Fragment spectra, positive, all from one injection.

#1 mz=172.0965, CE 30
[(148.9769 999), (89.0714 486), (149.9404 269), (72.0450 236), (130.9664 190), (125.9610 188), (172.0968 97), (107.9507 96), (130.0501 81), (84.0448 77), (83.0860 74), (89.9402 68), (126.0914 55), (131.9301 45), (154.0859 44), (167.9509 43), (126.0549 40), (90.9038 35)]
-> Tentative composition C8H14NO3+. This ion alone may not settle the call. Some main peaks are unassigned, so the spectrum may be mixed. The spectrum may be mixed. Retention time: 0.9 min.

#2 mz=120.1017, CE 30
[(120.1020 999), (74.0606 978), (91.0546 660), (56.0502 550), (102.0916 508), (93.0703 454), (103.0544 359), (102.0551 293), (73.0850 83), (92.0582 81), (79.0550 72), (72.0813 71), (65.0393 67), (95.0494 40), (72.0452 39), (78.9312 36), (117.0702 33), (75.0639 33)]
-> Tentative composition C5H14NO2+. This spectrum alone may not be enough to confirm it. Estimated probability 0.84. Retention time: 0.5 min.
Peak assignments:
56.0502 = C3H6N+ (C2H8O2 lost)
72.0813 = C4H10N+ (CH4O2 lost)
74.0606 = C3H8NO+ (C2H6O lost)
102.0916 = C5H12NO+ (H2O lost)
120.1020 = C5H14NO2+ (precursor)
Structure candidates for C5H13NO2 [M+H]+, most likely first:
2-(ethylamino)propane-1,1-diol, CCNC(C)C(O)O, p=25%
not listed, p=75%

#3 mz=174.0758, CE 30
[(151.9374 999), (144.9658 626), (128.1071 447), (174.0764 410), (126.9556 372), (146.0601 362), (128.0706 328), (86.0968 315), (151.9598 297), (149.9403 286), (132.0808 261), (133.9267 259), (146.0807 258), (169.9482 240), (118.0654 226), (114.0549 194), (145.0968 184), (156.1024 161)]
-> C7H12NO4+; most likely C7H11NO4 as [M+H]+. No structure assigned. The spectrum may be mixed. Retention time: 0.7 min.

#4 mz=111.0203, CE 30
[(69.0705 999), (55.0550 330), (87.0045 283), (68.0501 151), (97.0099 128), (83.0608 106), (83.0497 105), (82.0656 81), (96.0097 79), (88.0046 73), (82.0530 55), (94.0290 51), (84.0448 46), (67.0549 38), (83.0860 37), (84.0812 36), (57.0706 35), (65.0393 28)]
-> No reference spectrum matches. No formula scored well. The spectrum may be mixed. Retention time: 0.9 min.

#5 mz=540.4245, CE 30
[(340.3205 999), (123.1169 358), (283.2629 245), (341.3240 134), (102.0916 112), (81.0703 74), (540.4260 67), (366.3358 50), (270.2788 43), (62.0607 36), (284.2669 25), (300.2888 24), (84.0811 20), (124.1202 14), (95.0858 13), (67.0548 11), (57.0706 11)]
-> C31H58NO6+; most likely C31H57NO6 as [M+H]+. No structure assigned. Retention time: 0.5 min.

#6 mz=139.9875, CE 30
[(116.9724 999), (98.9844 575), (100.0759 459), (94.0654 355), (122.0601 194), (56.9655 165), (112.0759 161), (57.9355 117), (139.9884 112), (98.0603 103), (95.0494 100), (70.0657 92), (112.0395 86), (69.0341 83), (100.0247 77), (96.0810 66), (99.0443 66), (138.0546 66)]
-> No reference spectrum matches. No formula scored well. Retention time: 0.6 min.

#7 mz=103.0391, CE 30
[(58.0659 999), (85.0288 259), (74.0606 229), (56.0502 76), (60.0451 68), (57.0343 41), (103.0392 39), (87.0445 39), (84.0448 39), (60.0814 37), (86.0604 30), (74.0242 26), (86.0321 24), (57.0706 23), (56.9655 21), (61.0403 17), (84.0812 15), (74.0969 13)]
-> Ion formula C4H7O3+; adduct and structure open. Some main peaks are unassigned, so the spectrum may be mixed. Retention time: 0.9 min.

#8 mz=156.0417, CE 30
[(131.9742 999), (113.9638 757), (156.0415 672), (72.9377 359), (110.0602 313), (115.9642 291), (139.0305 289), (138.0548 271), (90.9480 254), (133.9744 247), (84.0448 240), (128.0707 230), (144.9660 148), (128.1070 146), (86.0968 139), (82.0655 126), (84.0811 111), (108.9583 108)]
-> Tentative composition C8H7NNaO+. This ion alone may not settle the call. Some main peaks are unassigned, so the spectrum may be mixed. The spectrum may be mixed. Retention time: 0.7 min.

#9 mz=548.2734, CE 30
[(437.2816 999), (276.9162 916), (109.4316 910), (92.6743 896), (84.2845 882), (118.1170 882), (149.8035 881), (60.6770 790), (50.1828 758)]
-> Ion formula C27H44NNaO7P+; adduct and structure open. This ion alone may not settle the call. Some main peaks are unassigned, so the spectrum may be mixed. Retention time: 0.5 min.

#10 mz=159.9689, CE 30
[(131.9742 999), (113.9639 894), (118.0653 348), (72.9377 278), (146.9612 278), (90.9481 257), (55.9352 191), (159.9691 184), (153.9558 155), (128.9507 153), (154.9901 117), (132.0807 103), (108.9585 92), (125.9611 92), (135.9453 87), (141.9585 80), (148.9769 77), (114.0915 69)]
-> Likely inorganic or metal-containing ion. Estimated probability 0.80. The spectrum may be mixed. Retention time: 0.8 min.

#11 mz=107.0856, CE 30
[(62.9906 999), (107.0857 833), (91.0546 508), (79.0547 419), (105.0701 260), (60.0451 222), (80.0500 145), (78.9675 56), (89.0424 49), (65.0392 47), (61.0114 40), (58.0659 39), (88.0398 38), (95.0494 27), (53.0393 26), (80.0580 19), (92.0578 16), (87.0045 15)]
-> Ion formula C8H11+; adduct and structure open. Retention time: 0.7 min.

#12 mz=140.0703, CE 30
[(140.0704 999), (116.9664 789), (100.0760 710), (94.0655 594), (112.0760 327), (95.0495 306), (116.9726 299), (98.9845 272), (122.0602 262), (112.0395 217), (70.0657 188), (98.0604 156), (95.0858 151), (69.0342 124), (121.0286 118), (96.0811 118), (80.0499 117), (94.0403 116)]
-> Ion formula C7H10NO2+; adduct and structure open. Estimated probability 0.99. The spectrum may be mixed. Retention time: 0.8 min.
Peak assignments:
69.0342 = C4H5O+ (C3H5NO lost)
70.0657 = C4H8N+ (C3H2O2 lost)
80.0499 = C5H6N+ (C2H4O2 lost)
94.0655 = C6H8N+ (CH2O2 lost)
95.0495 = C6H7O+ (CH3NO lost)
96.0811 = C6H10N+ (CO2 lost)
98.0604 = C5H8NO+ (C2H2O lost)
112.0395 = C5H6NO2+ (C2H4 lost)
112.0760 = C6H10NO+ (CO lost)
122.0602 = C7H8NO+ (H2O lost)
140.0704 = C7H10NO2+ (precursor)

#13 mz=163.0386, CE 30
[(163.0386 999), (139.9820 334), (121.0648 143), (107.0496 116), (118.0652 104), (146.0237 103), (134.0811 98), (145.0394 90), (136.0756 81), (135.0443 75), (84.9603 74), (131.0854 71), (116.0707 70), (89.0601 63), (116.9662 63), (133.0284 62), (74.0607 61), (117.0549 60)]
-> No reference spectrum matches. No formula scored well. By mass alone: 116.0707 C5H10NO2+, 107.0496 C7H7O+, 89.0601 C4H9O2+, 74.0607 C3H8NO+. The spectrum may be mixed. Retention time: 0.6 min.

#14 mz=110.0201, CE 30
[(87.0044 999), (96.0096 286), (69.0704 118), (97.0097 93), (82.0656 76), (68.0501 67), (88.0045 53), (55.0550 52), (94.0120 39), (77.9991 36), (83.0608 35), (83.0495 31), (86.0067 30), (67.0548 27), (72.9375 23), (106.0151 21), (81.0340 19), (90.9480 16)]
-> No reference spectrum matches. No formula scored well. Retention time: 0.6 min.

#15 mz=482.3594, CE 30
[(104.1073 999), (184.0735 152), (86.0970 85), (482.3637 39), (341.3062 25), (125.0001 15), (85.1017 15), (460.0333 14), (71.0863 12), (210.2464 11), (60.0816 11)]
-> Probably LPC O-16:0, C24H52NO6P, as [M+H]+. Estimated probability 0.84. Retention time: 0.5 min.
Peak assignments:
86.0970 = C5H12N+
104.1073 = C5H14NO+
184.0735 = C5H15NO4P+
482.3637 = C24H53NO6P+ (precursor)

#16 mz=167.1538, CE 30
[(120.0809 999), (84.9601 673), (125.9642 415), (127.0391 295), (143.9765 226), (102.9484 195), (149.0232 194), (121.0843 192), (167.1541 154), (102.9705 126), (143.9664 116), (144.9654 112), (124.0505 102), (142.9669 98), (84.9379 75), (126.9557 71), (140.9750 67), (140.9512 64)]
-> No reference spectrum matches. No formula scored well. Retention time: 0.5 min.

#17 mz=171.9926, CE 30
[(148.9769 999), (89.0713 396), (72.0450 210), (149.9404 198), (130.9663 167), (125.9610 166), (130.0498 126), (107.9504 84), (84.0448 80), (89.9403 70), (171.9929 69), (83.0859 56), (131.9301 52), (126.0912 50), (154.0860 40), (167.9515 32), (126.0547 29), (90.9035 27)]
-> Likely inorganic or metal-containing ion. Estimated probability 0.80. Retention time: 0.7 min.

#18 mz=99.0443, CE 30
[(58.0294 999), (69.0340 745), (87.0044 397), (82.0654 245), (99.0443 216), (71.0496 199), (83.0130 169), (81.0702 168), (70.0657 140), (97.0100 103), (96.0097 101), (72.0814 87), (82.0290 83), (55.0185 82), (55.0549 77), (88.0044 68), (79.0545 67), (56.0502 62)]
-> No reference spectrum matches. No formula scored well. Neutral losses: CH2O to 69.0340. By mass alone: 83.0130 C4H3O2+, 71.0496 C4H7O+, 69.0340 C4H5O+, 58.0294 C2H4NO+. The spectrum may be mixed. Retention time: 0.8 min.

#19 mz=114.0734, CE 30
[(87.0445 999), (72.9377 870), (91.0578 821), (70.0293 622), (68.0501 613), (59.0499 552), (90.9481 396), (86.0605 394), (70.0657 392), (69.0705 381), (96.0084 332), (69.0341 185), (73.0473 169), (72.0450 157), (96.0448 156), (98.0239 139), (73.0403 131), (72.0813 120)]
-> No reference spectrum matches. No formula scored well. The spectrum may be mixed. Retention time: 0.9 min.

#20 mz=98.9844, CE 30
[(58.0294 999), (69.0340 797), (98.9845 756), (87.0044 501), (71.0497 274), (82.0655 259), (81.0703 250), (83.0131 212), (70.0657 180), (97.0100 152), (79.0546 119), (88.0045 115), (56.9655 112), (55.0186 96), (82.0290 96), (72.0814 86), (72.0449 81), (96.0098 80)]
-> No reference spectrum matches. No formula scored well. The spectrum may be mixed. Retention time: 0.9 min.

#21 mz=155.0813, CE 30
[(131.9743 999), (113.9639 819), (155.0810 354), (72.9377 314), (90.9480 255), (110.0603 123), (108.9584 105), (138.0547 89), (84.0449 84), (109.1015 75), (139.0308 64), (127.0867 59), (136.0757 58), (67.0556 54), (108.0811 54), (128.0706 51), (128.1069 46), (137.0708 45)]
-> Ion formula C7H11N2O2+; adduct and structure open. This ion alone may not settle the call. Some main peaks are unassigned, so the spectrum may be mixed. The spectrum may be mixed. Retention time: 0.8 min.

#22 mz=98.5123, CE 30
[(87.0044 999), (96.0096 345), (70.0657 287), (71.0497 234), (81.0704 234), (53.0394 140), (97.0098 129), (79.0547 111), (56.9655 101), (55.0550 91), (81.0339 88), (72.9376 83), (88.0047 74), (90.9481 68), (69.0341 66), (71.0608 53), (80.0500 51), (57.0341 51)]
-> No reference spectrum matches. No formula scored well. The spectrum may be mixed. Retention time: 0.6 min.

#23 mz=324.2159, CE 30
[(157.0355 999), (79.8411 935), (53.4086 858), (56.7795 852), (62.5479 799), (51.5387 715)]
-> Ion formula C18H30NO4+; adduct and structure open. A better scan would help confirm this. Some main peaks are unassigned, so the spectrum may be mixed. Retention time: 0.5 min.

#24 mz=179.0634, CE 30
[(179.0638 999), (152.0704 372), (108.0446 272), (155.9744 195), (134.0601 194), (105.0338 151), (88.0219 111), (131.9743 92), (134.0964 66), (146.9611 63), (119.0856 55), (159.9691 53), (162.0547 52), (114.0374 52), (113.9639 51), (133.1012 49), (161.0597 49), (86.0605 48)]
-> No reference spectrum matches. No formula scored well. By mass alone: 119.0856 C9H11+. The spectrum may be mixed. Retention time: 0.9 min.

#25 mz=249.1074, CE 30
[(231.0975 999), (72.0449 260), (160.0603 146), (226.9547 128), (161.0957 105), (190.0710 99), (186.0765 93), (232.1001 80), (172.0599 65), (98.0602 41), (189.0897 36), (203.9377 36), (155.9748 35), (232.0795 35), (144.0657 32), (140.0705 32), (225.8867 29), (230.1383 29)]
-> C9H17N2O6+; most likely C9H16N2O6 as [M+H]+. No structure assigned. Estimated probability 0.85. Retention time: 0.6 min.
Peak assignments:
72.0449 = C3H6NO+
98.0602 = C5H8NO+
160.0603 = C6H10NO4+ (C3H7NO2 lost)
172.0599 = C7H10NO4+ (C2H7NO2 lost)
186.0765 = C8H12NO4+ (CH5NO2 lost)
190.0710 = C7H12NO5+ (C2H5NO lost)
231.0975 = C9H15N2O5+ (H2O lost)

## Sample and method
Sample origin: Mus musculus
Mass spectrometer: Thermo Q Exactive Orbitrap
Strain: C57BL/6
Material: kidney
Method: positive mode
Time: day 21 after surgery
Treatment: unilateral ischemia-reperfusion (UIR)
Sample metadata: surgery: UIR
Dataset: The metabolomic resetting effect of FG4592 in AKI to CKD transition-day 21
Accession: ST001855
